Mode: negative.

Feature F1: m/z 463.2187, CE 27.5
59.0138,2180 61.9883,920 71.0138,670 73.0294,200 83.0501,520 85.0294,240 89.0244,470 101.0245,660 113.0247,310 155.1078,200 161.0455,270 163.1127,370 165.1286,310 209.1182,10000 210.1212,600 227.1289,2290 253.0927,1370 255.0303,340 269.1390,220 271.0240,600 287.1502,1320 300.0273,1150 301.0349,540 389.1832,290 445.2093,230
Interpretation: C21H35O11-; most likely C21H36O11 as [M-H]-. No structure assigned. (p = 0.83).
Annotated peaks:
- 59.0138 = C2H3O2-
- 71.0138 = C3H3O2-
- 83.0501 = C5H7O-
- 89.0244 = C3H5O3-
- 101.0245 = C4H5O3-
- 209.1182 = C12H17O3-
- 227.1289 = C12H19O4-
- 253.0927 = C9H17O8-
- 287.1502 = C14H23O6- (loss of C7H12O5)

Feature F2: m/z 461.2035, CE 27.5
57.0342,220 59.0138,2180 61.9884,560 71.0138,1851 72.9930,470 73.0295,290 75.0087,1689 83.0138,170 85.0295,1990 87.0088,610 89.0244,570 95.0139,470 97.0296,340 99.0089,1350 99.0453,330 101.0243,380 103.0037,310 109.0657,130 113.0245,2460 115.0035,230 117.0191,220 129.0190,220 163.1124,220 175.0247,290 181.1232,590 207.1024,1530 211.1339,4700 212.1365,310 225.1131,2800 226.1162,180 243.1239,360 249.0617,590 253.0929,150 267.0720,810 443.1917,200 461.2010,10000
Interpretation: Fragments with one fitting formula: 113.0245 C5H5O3-, 103.0037 C3H3O4-, 101.0243 C4H5O3-, 99.0453 C5H7O2-, 99.0089 C4H3O3-, 97.0296 C5H5O2-, 95.0139 C5H3O2-, 89.0244 C3H5O3-, 87.0088 C3H3O3-, 85.0295 C4H5O2-, 75.0087 C2H3O3-, 73.0295 C3H5O2-, 72.9930 C2HO3-, 71.0138 C3H3O2-, 59.0138 C2H3O2-. Candidate ion formulas, none certain: C22H29N4O7- (score 0.14, explains 96%).

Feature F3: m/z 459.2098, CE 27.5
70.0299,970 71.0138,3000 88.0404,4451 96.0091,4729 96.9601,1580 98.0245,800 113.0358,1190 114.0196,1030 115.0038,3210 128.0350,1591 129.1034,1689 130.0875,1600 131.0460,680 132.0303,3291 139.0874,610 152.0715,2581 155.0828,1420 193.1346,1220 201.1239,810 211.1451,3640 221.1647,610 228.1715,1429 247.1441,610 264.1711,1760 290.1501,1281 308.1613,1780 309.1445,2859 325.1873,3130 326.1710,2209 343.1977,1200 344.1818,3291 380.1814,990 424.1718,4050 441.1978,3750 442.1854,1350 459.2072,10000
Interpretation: Neutral losses: NH3 to 442.1854. Fragments with one fitting formula: 155.0828 C7H11N2O2-, 130.0875 C6H12NO2-, 129.1034 C6H13N2O-, 115.0038 C4H3O4-, 114.0196 C4H4NO3-, 113.0358 C4H5N2O2-, 98.0245 C4H4NO2-, 96.0091 C4H2NO2-, 88.0404 C3H6NO2-, 71.0138 C3H3O2-, 70.0299 C3H4NO-.

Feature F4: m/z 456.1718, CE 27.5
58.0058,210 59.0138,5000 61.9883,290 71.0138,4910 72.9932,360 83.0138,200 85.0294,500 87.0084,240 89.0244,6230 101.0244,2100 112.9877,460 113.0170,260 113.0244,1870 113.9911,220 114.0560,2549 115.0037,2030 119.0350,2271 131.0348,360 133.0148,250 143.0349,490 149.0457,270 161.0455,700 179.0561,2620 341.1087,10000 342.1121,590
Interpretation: C17H30NO13-; most likely C17H31NO13 as [M-H]-. No structure assigned. (p = 0.87).
Annotated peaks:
- 59.0138 = C2H3O2-
- 71.0138 = C3H3O2-
- 85.0294 = C4H5O2-
- 89.0244 = C3H5O3-
- 101.0244 = C4H5O3-
- 112.9877 = C4HO4-
- 113.0244 = C5H5O3-
- 114.0560 = C5H8NO2-
- 115.0037 = C4H3O4-
- 119.0350 = C4H7O4-
- 143.0349 = C6H7O4-
- 161.0455 = C6H9O5-
- 179.0561 = C6H11O6-

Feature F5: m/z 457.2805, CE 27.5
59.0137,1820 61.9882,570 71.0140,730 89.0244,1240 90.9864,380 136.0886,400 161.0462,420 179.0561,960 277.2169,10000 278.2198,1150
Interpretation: Ion formula probably C24H41O8-.

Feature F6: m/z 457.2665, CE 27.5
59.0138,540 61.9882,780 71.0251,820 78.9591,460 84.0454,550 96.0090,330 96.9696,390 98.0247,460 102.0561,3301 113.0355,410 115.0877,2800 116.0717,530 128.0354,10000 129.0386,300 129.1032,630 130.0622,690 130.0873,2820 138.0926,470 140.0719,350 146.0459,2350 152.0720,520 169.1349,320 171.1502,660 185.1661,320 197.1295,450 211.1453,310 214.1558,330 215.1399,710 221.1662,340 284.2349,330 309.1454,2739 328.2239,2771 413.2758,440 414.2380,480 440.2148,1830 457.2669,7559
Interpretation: Ion formula probably C21H37N4O7-. (p = 0.58).
Annotated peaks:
- 59.0138 = C2H3O2-
- 71.0251 = C2H3N2O-
- 84.0454 = C4H6NO-
- 98.0247 = C4H4NO2-
- 102.0561 = C4H8NO2-
- 113.0355 = C4H5N2O2-
- 115.0877 = C5H11N2O-
- 116.0717 = C5H10NO2-
- 128.0354 = C5H6NO3-
- 129.1032 = C6H13N2O-
- 130.0622 = C4H8N3O2-
- 130.0873 = C6H12NO2-
- 138.0926 = C8H12NO-
- 146.0459 = C5H8NO4-
- 152.0720 = C8H10NO2-
- 171.1502 = C9H19N2O-
- 197.1295 = C10H17N2O2-
- 215.1399 = C10H19N2O3-
- 457.2669 = C21H37N4O7- precursor
Ranked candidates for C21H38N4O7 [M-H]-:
- CCC(C)C(NC(=O)C(NC(=O)C(N)C(C)C)C(C)C)C(=O)NC(CCC(=O)O)C(=O)O: 0.12
- other: 0.88

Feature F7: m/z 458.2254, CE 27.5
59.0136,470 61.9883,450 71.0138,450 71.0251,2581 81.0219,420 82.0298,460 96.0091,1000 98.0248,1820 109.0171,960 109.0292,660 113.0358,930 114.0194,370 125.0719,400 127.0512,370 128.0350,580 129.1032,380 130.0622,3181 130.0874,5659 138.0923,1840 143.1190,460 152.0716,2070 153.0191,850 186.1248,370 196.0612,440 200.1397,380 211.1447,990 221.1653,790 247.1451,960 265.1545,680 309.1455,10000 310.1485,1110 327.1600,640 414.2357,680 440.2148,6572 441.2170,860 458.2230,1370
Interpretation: Ion formula probably C19H32N5O8-. (p = 0.58).
Annotated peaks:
- 59.0136 = C2H3O2-
- 71.0138 = C3H3O2-
- 71.0251 = C2H3N2O-
- 82.0298 = C4H4NO-
- 96.0091 = C4H2NO2-
- 98.0248 = C4H4NO2-
- 109.0292 = C6H5O2-
- 113.0358 = C4H5N2O2-
- 125.0719 = C6H9N2O-
- 128.0350 = C5H6NO3-
- 130.0622 = C4H8N3O2-
- 130.0874 = C6H12NO2-
- 138.0923 = C8H12NO-
- 143.1190 = C7H15N2O-
- 152.0716 = C8H10NO2-
- 153.0191 = C7H5O4-
- 196.0612 = C9H10NO4-
- 247.1451 = C14H19N2O2-
- 414.2357 = C18H32N5O6- (loss of CO2)
- 458.2230 = C19H32N5O8- precursor

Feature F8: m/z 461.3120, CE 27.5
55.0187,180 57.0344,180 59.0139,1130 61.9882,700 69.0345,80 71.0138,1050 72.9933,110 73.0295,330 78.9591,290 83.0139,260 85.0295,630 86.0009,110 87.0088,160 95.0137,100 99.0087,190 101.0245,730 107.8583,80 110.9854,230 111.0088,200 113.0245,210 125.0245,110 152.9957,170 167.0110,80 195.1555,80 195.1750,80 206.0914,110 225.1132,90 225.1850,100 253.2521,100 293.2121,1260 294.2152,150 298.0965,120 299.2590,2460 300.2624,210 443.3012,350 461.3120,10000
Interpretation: Ion formula probably C24H45O8-.

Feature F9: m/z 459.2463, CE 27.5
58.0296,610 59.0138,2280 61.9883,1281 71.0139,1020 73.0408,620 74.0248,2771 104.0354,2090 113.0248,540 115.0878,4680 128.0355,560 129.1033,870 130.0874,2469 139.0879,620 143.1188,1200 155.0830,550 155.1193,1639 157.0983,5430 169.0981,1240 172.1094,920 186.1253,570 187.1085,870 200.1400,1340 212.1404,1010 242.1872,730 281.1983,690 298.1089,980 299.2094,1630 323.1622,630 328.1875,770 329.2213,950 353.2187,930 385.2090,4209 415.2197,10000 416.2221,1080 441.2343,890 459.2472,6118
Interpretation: Fragments with one fitting formula: 172.1094 C7H14N3O2-, 157.0983 C7H13N2O2-, 155.1193 C8H15N2O-, 155.0830 C7H11N2O2-, 139.0879 C7H11N2O-, 130.0874 C6H12NO2-, 129.1033 C6H13N2O-, 128.0355 C5H6NO3-, 115.0878 C5H11N2O-, 113.0248 C5H5O3-, 104.0354 C3H6NO3-, 74.0248 C2H4NO2-, 73.0408 C2H5N2O-, 71.0139 C3H3O2-, 59.0138 C2H3O2-, 58.0296 C2H4NO-. Candidate ion formulas, none certain: C20H35N4O8- (score 0.45, explains 78%).

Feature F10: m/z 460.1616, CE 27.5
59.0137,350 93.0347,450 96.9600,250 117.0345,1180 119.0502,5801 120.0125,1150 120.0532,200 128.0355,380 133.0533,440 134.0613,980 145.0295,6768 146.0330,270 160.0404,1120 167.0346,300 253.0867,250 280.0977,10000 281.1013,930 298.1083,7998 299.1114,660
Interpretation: C23H26NO9-; most likely C23H27NO9 as [M-H]-. No structure assigned.

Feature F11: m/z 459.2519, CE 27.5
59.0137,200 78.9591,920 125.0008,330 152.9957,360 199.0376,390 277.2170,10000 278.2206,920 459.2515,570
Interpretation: Composition C23H40O7P-; not identified further.

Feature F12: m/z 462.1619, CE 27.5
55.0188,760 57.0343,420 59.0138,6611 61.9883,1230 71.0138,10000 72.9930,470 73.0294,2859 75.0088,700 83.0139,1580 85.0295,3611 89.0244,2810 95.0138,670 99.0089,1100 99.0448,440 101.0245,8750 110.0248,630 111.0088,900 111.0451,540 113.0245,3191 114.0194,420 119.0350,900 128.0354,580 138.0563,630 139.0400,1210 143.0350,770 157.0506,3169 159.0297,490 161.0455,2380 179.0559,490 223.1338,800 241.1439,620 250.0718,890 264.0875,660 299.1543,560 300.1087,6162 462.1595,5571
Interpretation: Neutral losses: C6H10O5 to 300.1087. Fragments with one fitting formula: 139.0400 C7H7O3-, 138.0563 C7H8NO2-, 128.0354 C5H6NO3-, 113.0245 C5H5O3-, 111.0451 C6H7O2-, 111.0088 C5H3O3-, 110.0248 C5H4NO2-, 101.0245 C4H5O3-, 99.0089 C4H3O3-, 95.0138 C5H3O2-, 89.0244 C3H5O3-, 85.0295 C4H5O2-, 83.0139 C4H3O2-, 75.0088 C2H3O3-, 73.0294 C3H5O2-, 71.0138 C3H3O2-, 59.0138 C2H3O2-, 55.0188 C3H3O-. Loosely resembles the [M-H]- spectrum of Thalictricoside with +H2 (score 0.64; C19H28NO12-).

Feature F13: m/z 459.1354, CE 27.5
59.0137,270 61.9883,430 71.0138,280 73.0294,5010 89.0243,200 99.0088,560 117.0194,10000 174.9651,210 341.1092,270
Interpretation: Ion formula probably C16H27O15-. (p = 0.76).
Annotated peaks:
- 73.0294 = C3H5O2-
- 99.0088 = C4H3O3-
- 117.0194 = C4H5O4-

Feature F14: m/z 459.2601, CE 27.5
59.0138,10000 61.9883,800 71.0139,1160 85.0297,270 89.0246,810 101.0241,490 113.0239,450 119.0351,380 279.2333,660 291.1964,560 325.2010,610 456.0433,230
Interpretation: C23H39O9-; most likely C23H40O9 as [M-H]-. No structure assigned. (p = 0.72).
Annotated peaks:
- 59.0138 = C2H3O2-
- 71.0139 = C3H3O2-
- 89.0246 = C3H5O3-
- 101.0241 = C4H5O3-
- 113.0239 = C5H5O3-
- 279.2333 = C18H31O2- (loss of C5H8O7)
- 291.1964 = C18H27O3- (loss of C5H12O6)

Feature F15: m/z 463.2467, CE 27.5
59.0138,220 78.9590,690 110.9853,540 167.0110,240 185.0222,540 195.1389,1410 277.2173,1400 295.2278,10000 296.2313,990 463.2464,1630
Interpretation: C22H40O8P-; most likely C22H41O8P as [M-H]-. No structure assigned. Likely class: Glycerophospholipids. (p = 0.84).
Annotated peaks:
- 78.9590 = O3P-
- 110.9853 = CH4O4P-
- 185.0222 = C4H10O6P-
- 195.1389 = C12H19O2-
- 277.2173 = C18H29O2- (loss of C4H11O6P)
- 295.2278 = C18H31O3- (loss of C4H9O5P)
- 463.2464 = C22H40O8P- precursor
Ranked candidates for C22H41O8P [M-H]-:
- CCCCCC1OC1CC=CCCCCCCCC(=O)OCC(O)COP(=O)(O)OC (in silico): 0.17
- CCCCCC(O)C=CC=CCCCCCCCC(=O)OC(CO)COP(=O)(O)OC (in silico): 0.03
- other: 0.80

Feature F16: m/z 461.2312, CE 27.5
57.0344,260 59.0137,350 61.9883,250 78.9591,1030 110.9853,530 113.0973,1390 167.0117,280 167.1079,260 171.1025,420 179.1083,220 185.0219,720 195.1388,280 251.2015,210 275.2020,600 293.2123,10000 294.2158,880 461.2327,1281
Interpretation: C22H38O8P-; most likely C22H39O8P as [M-H]-. No structure assigned. (p = 0.86).
Annotated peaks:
- 78.9591 = O3P-
- 110.9853 = CH4O4P-
- 113.0973 = C7H13O-
- 171.1025 = C9H15O3-
- 185.0219 = C4H10O6P-
- 275.2020 = C18H27O2- (loss of C4H11O6P)
- 293.2123 = C18H29O3- (loss of C4H9O5P)
- 461.2327 = C22H38O8P- precursor
Ranked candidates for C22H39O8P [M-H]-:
- CCC=CCC1OC1CC=CCCCCCCCC(=O)OCC(O)COP(=O)(O)OC (in silico): 0.15
- CCCCCC(=O)C=CC=CCCCCCCCC(=O)OCC(O)COP(=O)(O)OC (in silico): 0.07
- other: 0.78

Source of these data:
Species named by the depositors: Lycium chinense
Instrument: Q Exactive
Dataset: Reference metabolome of Lycium chinense, several tissues, redundant spectra removed
